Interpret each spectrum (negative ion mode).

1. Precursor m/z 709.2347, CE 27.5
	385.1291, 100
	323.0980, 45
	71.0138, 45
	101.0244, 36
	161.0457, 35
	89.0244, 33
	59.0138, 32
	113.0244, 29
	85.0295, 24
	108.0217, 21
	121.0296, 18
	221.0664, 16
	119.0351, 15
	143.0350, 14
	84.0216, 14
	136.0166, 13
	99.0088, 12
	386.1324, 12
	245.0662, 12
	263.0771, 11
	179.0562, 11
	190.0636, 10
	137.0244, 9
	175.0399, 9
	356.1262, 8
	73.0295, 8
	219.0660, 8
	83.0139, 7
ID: Best ion formula, uncertain: C33H41O17-. (p = 0.83).
Fragment ions: 385.1291 C21H21O7- | 263.0771 C10H15O8- | 221.0664 C8H13O7- | 219.0660 C12H11O4- | 190.0636 C11H10O3-• | 179.0562 C6H11O6- | 175.0399 C10H7O3- | 161.0457 C6H9O5- | 143.0350 C6H7O4- | 137.0244 C7H5O3- | 136.0166 C7H4O3-• | 121.0296 C7H5O2- | 119.0351 C4H7O4- | 113.0244 C5H5O3- | 108.0217 C6H4O2-• | 101.0244 C4H5O3- | 99.0088 C4H3O3- | 89.0244 C3H5O3- | 85.0295 C4H5O2- | 83.0139 C4H3O2- | 73.0295 C3H5O2- | 71.0138 C3H3O2- | 59.0138 C2H3O2-

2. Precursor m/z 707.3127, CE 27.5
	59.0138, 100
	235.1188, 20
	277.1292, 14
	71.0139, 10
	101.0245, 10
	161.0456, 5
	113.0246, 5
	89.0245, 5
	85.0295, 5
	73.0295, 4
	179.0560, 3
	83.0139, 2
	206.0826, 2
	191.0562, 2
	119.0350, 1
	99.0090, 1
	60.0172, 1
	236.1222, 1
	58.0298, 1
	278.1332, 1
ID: Best ion formula, uncertain: C32H51O17-. (p = 0.83).
Fragment ions: 277.1292 C12H21O7- | 235.1188 C10H19O6- | 161.0456 C6H9O5- | 113.0246 C5H5O3- | 101.0245 C4H5O3- | 89.0245 C3H5O3- | 85.0295 C4H5O2- | 71.0139 C3H3O2- | 59.0138 C2H3O2-

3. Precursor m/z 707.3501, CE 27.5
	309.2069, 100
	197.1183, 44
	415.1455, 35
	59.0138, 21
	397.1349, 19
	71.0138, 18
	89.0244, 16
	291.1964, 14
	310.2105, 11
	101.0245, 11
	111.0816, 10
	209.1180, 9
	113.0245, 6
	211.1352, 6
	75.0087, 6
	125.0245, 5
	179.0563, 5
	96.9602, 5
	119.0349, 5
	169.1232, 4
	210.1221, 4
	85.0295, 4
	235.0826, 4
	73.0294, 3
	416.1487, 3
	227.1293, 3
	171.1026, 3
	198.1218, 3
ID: Best ion formula, uncertain: C33H55O16-. (p = 0.68).
Fragment ions: 415.1455 C15H27O13- | 397.1349 C15H25O12- | 309.2069 C18H29O4- | 291.1964 C18H27O3- | 211.1352 C12H19O3- | 209.1180 C12H17O3- | 197.1183 C11H17O3- | 179.0563 C6H11O6- | 169.1232 C10H17O2- | 125.0245 C6H5O3- | 119.0349 C4H7O4- | 113.0245 C5H5O3- | 111.0816 C7H11O- | 101.0245 C4H5O3- | 89.0244 C3H5O3- | 75.0087 C2H3O3- | 71.0138 C3H3O2- | 59.0138 C2H3O2-

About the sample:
Organism listed for the study: Zanthoxylum armatum
Acquired on: Q Exactive
Dataset: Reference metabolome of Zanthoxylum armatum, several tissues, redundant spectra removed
